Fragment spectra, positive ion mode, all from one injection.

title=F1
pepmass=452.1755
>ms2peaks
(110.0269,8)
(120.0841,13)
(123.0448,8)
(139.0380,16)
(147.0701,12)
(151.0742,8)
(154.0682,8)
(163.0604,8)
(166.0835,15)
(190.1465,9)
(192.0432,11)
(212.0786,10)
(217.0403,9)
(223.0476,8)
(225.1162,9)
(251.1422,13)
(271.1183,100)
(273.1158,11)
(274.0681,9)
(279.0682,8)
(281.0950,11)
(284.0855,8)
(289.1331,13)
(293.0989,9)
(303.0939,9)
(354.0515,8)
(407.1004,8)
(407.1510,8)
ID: Fragments with one fitting formula: 123.0448 C7H7O2+. RT = 0.5 min

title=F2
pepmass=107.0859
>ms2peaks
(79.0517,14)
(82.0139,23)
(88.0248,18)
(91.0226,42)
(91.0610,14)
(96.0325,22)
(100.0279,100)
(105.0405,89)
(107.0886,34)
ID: Composition C8H11+; not identified further. This scan alone may not settle the call. Some main peaks are unassigned, so the spectrum may be mixed. RT = 0.8 min

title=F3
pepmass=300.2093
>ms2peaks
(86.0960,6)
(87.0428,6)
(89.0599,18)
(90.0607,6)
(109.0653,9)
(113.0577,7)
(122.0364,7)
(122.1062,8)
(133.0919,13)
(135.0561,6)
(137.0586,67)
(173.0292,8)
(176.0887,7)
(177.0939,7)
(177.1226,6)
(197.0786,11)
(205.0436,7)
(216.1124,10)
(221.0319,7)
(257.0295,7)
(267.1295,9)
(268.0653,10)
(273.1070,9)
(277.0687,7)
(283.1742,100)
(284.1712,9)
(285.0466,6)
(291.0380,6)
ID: Fragments with one fitting formula: 109.0653 C7H9O+, 89.0599 C4H9O2+, 86.0960 C5H12N+. Commonly read as 89.0599 (polyethylene glycol unit), though other structures fit. RT = 1.7 min

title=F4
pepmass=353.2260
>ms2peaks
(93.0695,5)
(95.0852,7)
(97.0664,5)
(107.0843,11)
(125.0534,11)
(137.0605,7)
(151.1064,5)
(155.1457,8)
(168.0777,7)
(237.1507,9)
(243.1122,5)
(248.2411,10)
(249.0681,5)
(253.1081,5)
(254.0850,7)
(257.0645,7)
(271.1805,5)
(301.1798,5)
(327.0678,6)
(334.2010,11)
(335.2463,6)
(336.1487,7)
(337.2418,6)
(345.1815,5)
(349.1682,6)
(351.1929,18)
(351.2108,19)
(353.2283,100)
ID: Fragments with one fitting formula: 137.0605 C8H9O2+, 95.0852 C7H11+, 93.0695 C7H9+. RT = 4.1 min

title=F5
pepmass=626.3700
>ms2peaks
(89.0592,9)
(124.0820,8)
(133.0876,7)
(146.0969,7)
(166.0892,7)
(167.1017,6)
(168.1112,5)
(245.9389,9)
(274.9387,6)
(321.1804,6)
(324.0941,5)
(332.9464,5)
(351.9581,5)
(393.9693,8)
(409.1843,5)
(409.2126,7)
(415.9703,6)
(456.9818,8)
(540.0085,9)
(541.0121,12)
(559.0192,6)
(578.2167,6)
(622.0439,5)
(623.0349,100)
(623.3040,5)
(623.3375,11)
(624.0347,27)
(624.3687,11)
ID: Fragments with one fitting formula: 146.0969 C10H12N+, 89.0592 C4H9O2+. RT = 4.1 min

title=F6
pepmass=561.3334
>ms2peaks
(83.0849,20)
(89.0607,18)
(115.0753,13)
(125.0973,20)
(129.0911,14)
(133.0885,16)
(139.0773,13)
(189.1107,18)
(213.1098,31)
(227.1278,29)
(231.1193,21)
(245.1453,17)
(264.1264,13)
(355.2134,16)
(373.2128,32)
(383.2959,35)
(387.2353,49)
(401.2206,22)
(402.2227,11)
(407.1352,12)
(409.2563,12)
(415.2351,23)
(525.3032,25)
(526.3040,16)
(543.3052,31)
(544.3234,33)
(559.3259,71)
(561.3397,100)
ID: Fragments with one fitting formula: 129.0911 C7H13O2+, 115.0753 C6H11O2+, 83.0849 C6H11+. RT = 4.8 min

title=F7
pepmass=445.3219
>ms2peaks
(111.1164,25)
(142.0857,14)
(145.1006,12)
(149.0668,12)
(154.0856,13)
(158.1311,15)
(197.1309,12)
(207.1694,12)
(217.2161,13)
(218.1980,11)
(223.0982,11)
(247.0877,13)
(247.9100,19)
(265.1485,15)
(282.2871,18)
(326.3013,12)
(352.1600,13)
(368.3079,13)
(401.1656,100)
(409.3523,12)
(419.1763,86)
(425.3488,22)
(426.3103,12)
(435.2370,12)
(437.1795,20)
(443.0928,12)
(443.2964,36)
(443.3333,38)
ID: Fragments with one fitting formula: 145.1006 C11H13+, 111.1164 C8H15+. RT = 5.8 min

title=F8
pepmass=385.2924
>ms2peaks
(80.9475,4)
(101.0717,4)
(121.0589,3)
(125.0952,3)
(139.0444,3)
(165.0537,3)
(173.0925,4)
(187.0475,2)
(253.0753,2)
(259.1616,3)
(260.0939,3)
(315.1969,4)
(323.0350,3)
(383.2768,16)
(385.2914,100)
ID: Fragments with one fitting formula: 173.0925 C7H13N2O3+, 101.0717 C4H9N2O+. RT = 10.3 min
